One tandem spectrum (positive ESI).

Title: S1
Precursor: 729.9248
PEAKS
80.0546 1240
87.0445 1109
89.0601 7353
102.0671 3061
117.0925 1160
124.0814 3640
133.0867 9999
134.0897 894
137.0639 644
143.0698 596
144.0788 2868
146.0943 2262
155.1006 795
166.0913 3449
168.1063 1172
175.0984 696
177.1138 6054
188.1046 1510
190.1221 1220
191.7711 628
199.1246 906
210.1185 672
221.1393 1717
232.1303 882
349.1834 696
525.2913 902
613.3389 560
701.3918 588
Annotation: Fragments with one fitting formula: 117.0925 C6H13O2+, 89.0601 C4H9O2+, 87.0445 C4H7O2+. Often a marker: 89.0601 (polyethylene glycol unit); isomers are possible. Formula: undetermined. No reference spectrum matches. Eluted at 5.2 min.

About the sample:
Source: Homo sapiens
Instrument: maXis
Study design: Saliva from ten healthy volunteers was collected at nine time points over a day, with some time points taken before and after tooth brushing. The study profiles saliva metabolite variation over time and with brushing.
Sample metadata: method: Vials; time: time point 3; extract: methanol; material: saliva
Title: SEED - Saliva Metabolomics
